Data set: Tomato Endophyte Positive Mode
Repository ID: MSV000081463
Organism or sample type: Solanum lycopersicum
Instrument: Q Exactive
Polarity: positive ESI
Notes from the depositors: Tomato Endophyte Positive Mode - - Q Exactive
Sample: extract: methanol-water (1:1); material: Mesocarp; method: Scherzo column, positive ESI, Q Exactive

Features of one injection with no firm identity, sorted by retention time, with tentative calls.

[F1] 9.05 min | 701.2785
121.065 101 C8H9O+
179.056 196
231.066 184 C13H11O4+
263.070 112 C17H11O3+
321.121 120
345.142 120
351.087 251
383.113 287
468.191 79
486.201 106
512.179 88 C27H27N3NaO6+ loss of C8H15NO4
548.191 103
669.254 999 C34H38N4NaO9+ loss of CH4O
701.280 593 C35H42N4NaO10+ (precursor)
Interpretation: Likely formula C35H42N4O10 ([M+Na]+, ion C35H42N4NaO10+). Class: Tetrapyrroles and derivatives. Estimated probability 0.90.
Chance of each structure for C35H42N4O10 [M+Na]+: Hv-NCC-1, COC(=O)C1C(=O)c2c([nH]c(Cc3[nH]c(C=O)c(C)c3CCO)c2C)C1c1[nH]c(CC2NC(=O)C(C(O)CO)=C2C)c(C)c1CCC(=O)O: 40%; none of these: 60%

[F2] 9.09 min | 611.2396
121.065 315 C8H9O+
164.071 48 C9H10NO2+
201.054 223 C12H9O3+
205.065 51 C15H9O+
233.060 47 C16H9O2+
250.062 76
252.078 123 C16H12O3+•
265.086 41 C17H13O3+
267.102 251 C17H15O3+
283.097 46 C17H15O4+
293.081 999 C18H13O4+
430.166 442 C26H24NO5+ loss of C9H11NO3
456.145 296 C27H22NO6+ loss of C8H13NO2
458.160 128 C27H24NO6+ loss of C8H11NO2
Interpretation: Likely formula C35H34N2O8 ([M+H]+, ion C35H35N2O8+). Estimated probability 0.71.
Chance of each structure for C35H34N2O8 [M+H]+: COc1cc(C=CC(=O)NCCc2ccc(O)cc2)cc2c1OC(c1ccc(O)c(O)c1)C2C(=O)NCCc1ccc(O)cc1: 14%; COc1cc2c(cc1O)C(c1ccc(O)c(O)c1)C(C(=O)NCCc1ccc(O)cc1)C(C(=O)NCCc1ccc(O)cc1)=C2: 4%; none of these: 82%

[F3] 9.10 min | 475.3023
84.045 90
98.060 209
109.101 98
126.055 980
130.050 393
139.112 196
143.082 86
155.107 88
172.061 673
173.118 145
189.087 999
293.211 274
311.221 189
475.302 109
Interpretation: Small ions: 173.118 C9H17O3+, 155.107 C9H15O2+, 143.082 C6H11N2O2+, 139.112 C9H15O+, 130.050 C5H8NO3+, 126.055 C6H8NO2+, 109.101 C8H13+, 98.060 C5H8NO+, 84.045 C4H6NO+.

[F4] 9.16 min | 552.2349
121.065 171 C8H9O+
138.092 101 C8H12NO+
166.087 92 C9H12NO2+
167.070 106 C9H11O3+
184.074 116 C9H12O4+•
231.066 332 C13H11O4+
335.103 100 C19H15N2O4+
339.135 580 C19H19N2O4+
355.129 202 C19H19N2O5+ loss of C10H15NO3
367.129 502 C20H19N2O5+ loss of C9H15NO3
368.150 200 C21H22NO5+ loss of C8H12N2O3
488.183 137 C27H26N3O6+ loss of C2H8O2
520.208 999 C28H30N3O7+ loss of CH4O
552.231 122 C29H34N3O8+ (precursor)
Interpretation: Likely formula C29H33N3O8 ([M+H]+, ion C29H34N3O8+). Class: Tetrapyrroles and derivatives. Estimated probability 0.74.

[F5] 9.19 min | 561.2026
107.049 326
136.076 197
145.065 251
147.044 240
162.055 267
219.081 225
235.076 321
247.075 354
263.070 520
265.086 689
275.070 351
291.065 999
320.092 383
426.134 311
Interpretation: Small ions: 136.076 C8H10NO+, 107.049 C7H7O+. Commonly read as 136.076 (tyrosine immonium), though other structures fit. Candidate ion formulas, none certain: C34H29N2O6+ 0.23.

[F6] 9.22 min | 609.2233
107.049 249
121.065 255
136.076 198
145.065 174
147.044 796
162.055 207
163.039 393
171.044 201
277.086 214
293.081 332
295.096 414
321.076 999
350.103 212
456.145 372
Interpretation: Small ions: 136.076 C8H10NO+, 121.065 C8H9O+, 107.049 C7H7O+. Commonly read as 136.076 (tyrosine immonium), though other structures fit. Candidate ion formulas, none certain: C35H33N2O8+ 0.18.

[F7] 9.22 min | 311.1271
137.060 268 C8H9O2+ loss of C11H10O2
153.042 46
161.060 42 C10H9O2+ loss of C9H10O2
164.107 44
187.076 86 C12H11O2+ loss of C7H8O2
190.088 78
191.086 135 C15H11+ loss of C4H8O4
208.097 999
219.081 197 C16H11O+ loss of C3H8O3
247.076 92 C17H11O2+ loss of C2H8O2
251.107 313 C17H15O2+ loss of C2H4O2
279.102 203 C18H15O3+ loss of CH4O
311.126 164 C19H19O4+ (precursor)
Interpretation: Ion formula C19H19O4+; adduct and structure open. Estimated probability 0.98.

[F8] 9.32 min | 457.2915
83.049 98 C5H7O+
84.045 297 C4H6NO+
93.070 93 C7H9+
109.101 376 C8H13+
114.055 246 C5H8NO2+
130.050 580 C5H8NO3+
139.112 658 C9H15O+
142.050 395 C6H8NO3+
147.077 105 C5H11N2O3+
155.107 225 C9H15O2+
173.118 559 C9H17O3+
212.129 444 C11H18NO3+
229.155 999 C11H21N2O3+
293.211 245 C18H29O3+ loss of C5H12N2O4
Interpretation: Best ion formula, uncertain: C23H41N2O7+. Another ion of the same compound would help confirm this. Estimated probability 0.74.

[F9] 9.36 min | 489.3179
84.045 207 C4H6NO+
109.101 52 C8H13+
114.055 198 C5H8NO2+
130.050 385 C5H8NO3+
142.050 335 C6H8NO3+
166.123 53 C10H16NO+
183.150 55 C10H19N2O+
196.133 76 C11H18NO2+
212.129 460 C11H18NO3+
229.155 999 C11H21N2O3+
315.193 79 C15H27N2O5+ loss of C9H18O3
350.241 49
444.351 112
489.325 54
Interpretation: Best ion formula, uncertain: C24H45N2O8+. Estimated probability 0.53.

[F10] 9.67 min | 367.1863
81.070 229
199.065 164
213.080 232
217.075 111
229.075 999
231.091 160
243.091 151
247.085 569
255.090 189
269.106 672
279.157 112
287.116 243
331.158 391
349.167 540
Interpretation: Small ions: 81.070 C6H9+.

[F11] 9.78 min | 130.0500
84.045 999 C4H6NO+ loss of CH2O2
87.004 87
130.050 135 C5H8NO3+ (precursor)
Interpretation: Likely formula C5H7NO3 ([M+H]+, ion C5H8NO3+). Estimated probability 0.89.
Chance of each structure for C5H7NO3 [M+H]+: Pyroglutamic acid, O=C1CCC(C(=O)O)N1: 13%; none of these: 87%

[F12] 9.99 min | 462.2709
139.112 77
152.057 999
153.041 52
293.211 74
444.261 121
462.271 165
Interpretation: Mass differences fit H2O to 444.261. Small ions: 139.112 C9H15O+.

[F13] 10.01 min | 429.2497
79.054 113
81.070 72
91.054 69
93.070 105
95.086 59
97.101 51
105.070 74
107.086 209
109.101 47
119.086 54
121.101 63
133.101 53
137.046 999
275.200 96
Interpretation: Small ions: 137.046 C5H5N4O+, 133.101 C10H13+, 121.101 C9H13+, 119.086 C9H11+, 107.086 C8H11+, 105.070 C8H9+, 97.101 C7H13+, 95.086 C7H11+, 93.070 C7H9+, 91.054 C7H7+, 81.070 C6H9+, 79.054 C6H7+. Candidate ion formulas, none certain: C23H33N4O4+ 0.33; C23H41O3S2+ 0.28.

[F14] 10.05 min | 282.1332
166.050 347 C8H8NO3+ loss of C6H12O2
180.066 83 C9H10NO3+ loss of C5H10O2
222.113 999 C12H16NO3+ loss of C2H4O2
282.136 103 C14H20NO5+ (precursor)
Interpretation: Likely formula C14H19NO5 ([M+H]+, ion C14H20NO5+). Class: Carboxylic acids and derivatives. Estimated probability 0.88.
Chance of each structure for C14H19NO5 [M+H]+: COC(=O)C(CC(C)C)Nc1cc(C(=O)O)ccc1O (in silico): 14%; none of these: 86%

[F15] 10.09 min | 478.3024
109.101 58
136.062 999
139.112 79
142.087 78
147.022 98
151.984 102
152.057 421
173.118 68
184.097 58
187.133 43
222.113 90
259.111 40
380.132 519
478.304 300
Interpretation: Small ions: 173.118 C9H17O3+, 142.087 C7H12NO2+, 139.112 C9H15O+, 136.062 C5H6N5+, 109.101 C8H13+. Commonly read as 136.062 (protonated adenine), though other structures fit.

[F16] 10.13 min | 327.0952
79.055 56 C6H7+
81.070 101 C6H9+
93.070 64 C7H9+
95.086 75 C7H11+
127.039 44 C6H7O3+
163.039 169 C9H7O3+ loss of C6H9N2NaO2
164.093 189
206.043 136 C8H9NNaO4+ loss of C7H7NO
224.053 272 C8H11NNaO5+ loss of C7H5N
241.095 999 C12H14N2NaO2+ loss of C3H2O3
251.079 197 C13H12N2NaO2+ loss of C2H4O3
265.095 160 C14H14N2NaO2+ loss of CH2O3
283.105 863 C14H16N2NaO3+ loss of CO2
327.091 220
Interpretation: Likely formula C15H16N2O5 ([M+Na]+, ion C15H16N2NaO5+). Estimated probability 0.78.
Chance of each structure for C15H16N2O5 [M+Na]+: COC(=O)C(Cc1c[nH]c2ccccc12)NC(=O)CC(=O)O (in silico): 17%; none of these: 83%

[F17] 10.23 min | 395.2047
81.070 62 C6H9+
95.086 49 C7H11+
209.115 533 C10H18NaO3+ loss of C9H14O4
220.097 79
222.114 47
250.108 54
349.163 999 C17H26NaO6+ loss of C2H6O
395.204 601 C19H32NaO7+ (precursor)
Interpretation: Best ion formula, uncertain: C19H32NaO7+. The call may need more than this one scan. Estimated probability 0.53.

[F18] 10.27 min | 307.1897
79.054 378 C6H7+
81.070 434 C6H9+
91.054 464 C7H7+
93.070 627 C7H9+
95.086 371 C7H11+
105.070 666 C8H9+
107.086 407 C8H11+
119.086 516 C9H11+ loss of C9H16O4
130.065 696
133.101 430 C10H13+ loss of C8H14O4
157.076 999
158.060 962
175.087 427
275.201 888
Interpretation: Ion formula C18H27O4+; adduct and structure open. A better scan would help confirm this. Estimated probability 0.92.

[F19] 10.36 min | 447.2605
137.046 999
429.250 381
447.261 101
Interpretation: Mass differences fit H2O to 429.250. Candidate ion formulas, none certain: C23H35N4O5+ 0.72. Top candidate: [M+H]+ of C23H34N4O5. Under C23H35N4O5+: peaks explained: 429.250 C23H33N4O4+, 137.046 C5H5N4O+.

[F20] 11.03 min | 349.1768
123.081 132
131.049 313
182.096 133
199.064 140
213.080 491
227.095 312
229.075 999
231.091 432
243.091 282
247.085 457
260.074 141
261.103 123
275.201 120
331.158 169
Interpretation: Best ion formula, uncertain: C18H30KO4+. A better scan would help confirm this. Much of the strong signal is not assigned to this ion.

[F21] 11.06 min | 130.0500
84.045 999 C4H6NO+ loss of CH2O2
87.004 75
130.050 122 C5H8NO3+ (precursor)
Interpretation: Likely formula C5H7NO3 ([M+H]+, ion C5H8NO3+). Estimated probability 0.89.
Chance of each structure for C5H7NO3 [M+H]+: Pyroglutamic acid, O=C1CCC(C(=O)O)N1: 27%; none of these: 73%

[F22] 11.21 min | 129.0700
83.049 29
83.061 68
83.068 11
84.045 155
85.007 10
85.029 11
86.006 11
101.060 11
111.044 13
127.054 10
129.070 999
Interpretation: Best ion formula, uncertain: C10H9+.

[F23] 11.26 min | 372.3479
70.066 173 C4H8N+
88.076 999 C4H10NO+
106.086 242 C4H12NO2+
147.044 46
311.294 385 C20H39O2+ loss of C2H7NO
372.348 395 C22H46NO3+ (precursor)
Interpretation: Likely formula C22H45NO3 ([M+H]+, ion C22H46NO3+). Class: Fatty Acyls. Estimated probability 0.89.
Chance of each structure for C22H45NO3 [M+H]+: N,N-bis(2-hydroxyethyl)octadecanamide, CCCCCCCCCCCCCCCCCC(=O)N(CCO)CCO: 30%; 2-(2-hydroxyethylamino)ethyl octadecanoate, CCCCCCCCCCCCCCCCCC(=O)OCCNCCO: 7%; none of these: 63%

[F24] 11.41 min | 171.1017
72.045 164
79.055 312 C6H7+ loss of C3H8O3
81.070 271 C6H9+ loss of C3H6O3
83.049 93 C5H7O+ loss of C4H8O2
83.086 732 C6H11+ loss of C3H4O3
84.045 381
89.071 202
91.054 61 C7H7+ loss of C2H8O3
93.070 81 C7H9+ loss of C2H6O3
97.101 999 C7H13+ loss of C2H2O3
107.086 247 C8H11+ loss of CH2O2 + H2O
111.081 73 C7H11O+ loss of C2H4O2
125.096 282 C8H13O+ loss of CH2O2
130.050 252
Interpretation: Likely formula C9H14O3 ([M+H]+, ion C9H15O3+). Estimated probability 0.82.

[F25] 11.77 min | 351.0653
81.070 124 C6H9+
91.054 130 C7H7+
93.070 150 C7H9+
135.026 289 C8H7S+
163.022 999 C9H7OS+ loss of C6H8N2O5
179.143 241
189.025 715 C10H7NOS+•
204.048 276 C11H10NOS+ loss of C4H5NO5
207.012 211 C10H7O3S+ loss of C5H8N2O3
216.012 300 C11H6NO2S+ loss of C4H9NO4
232.043 312 C12H10NO2S+ loss of C3H5NO4
244.007 130
248.038 598 C12H10NO3S+ loss of C3H5NO3
276.033 235 C13H10NO4S+ loss of C2H5NO2
Interpretation: Best ion formula, uncertain: C15H15N2O6S+. Class: Carboxylic acids and derivatives. Estimated probability 0.70.

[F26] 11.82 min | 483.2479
79.054 115 C6H7+
81.070 232 C6H9+
91.054 52 C7H7+
93.070 131 C7H9+
95.086 182 C7H11+
105.070 48 C8H9+
107.086 74 C8H11+
109.101 77 C8H13+
121.101 50 C9H13+
148.998 952 C2H7NaO4P+
335.258 228 C21H35O3+ loss of C2H6NaO4P
357.241 96
375.251 45 C21H36NaO4+ loss of C2H5O3P
483.249 999 C23H41NaO7P+ (precursor)
Interpretation: Best ion formula, uncertain: C23H41NaO7P+. Estimated probability 0.58.
Chance of each structure for C23H41O7P [M+Na]+: CCC=CCC=CCC=CCCCCCCCC(=O)OCC(O)COP(=O)(O)OCC: 47%; none of these: 53%

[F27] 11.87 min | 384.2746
81.070 71 C6H9+
95.049 87 C6H7O+
95.086 70 C7H11+
100.112 486 C6H14N+
125.096 63 C8H13O+
138.128 60 C9H16N+
154.123 83 C9H16NO+
163.112 62 C11H15O+
166.050 71 C8H8NO3+
222.113 90
223.116 191
275.200 76 C18H27O2+ loss of C3H11NO3
307.226 129 C19H31O3+ loss of C2H7NO2
384.275 999 C21H38NO5+ (precursor)
Interpretation: Best ion formula, uncertain: C21H38NO5+. Estimated probability 0.70.

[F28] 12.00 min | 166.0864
80.050 128 C5H6N+ loss of C4H6O2
87.044 82 C4H7O2+ loss of C5H5N
102.957 23
103.054 21 C8H7+ loss of CH5NO2
115.964 178
116.972 151
118.065 26 C8H8N+ loss of CH4O2
120.081 390 C8H10N+ loss of CH2O2
124.087 110
133.975 94
136.076 344 C8H10NO+ loss of CH2O
142.967 29
148.076 50 C9H10NO+ loss of H2O
166.086 999 C9H12NO2+ (precursor)
Interpretation: Likely formula C9H11NO2 ([M+H]+, ion C9H12NO2+). Estimated probability 0.72.
Chance of each structure for C9H11NO2 [M+H]+: Phenylalanine, NC(Cc1ccccc1)C(=O)O: 9%; 3-(hydroxymethyl)-6,7-dihydro-5H-indolizin-8-one, O=C1CCCn2c(CO)ccc21: 3%; none of these: 88%

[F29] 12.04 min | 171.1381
71.086 999 C5H11+ loss of C5H8O2
72.045 166
79.055 190 C6H7+ loss of C4H12O2
81.070 115 C6H9+ loss of C4H10O2
83.049 351 C5H7O+ loss of C5H12O
83.086 169 C6H11+ loss of C4H8O2
84.045 374
89.071 197
93.070 248 C7H9+ loss of C3H10O2
97.065 229 C6H9O+ loss of C4H10O
99.081 688 C6H11O+ loss of C4H8O
130.050 228
139.112 561 C9H15O+ loss of CH4O
171.138 874 C10H19O2+ (precursor)
Interpretation: Likely formula C10H18O2 ([M+H]+, ion C10H19O2+). Estimated probability 0.85.
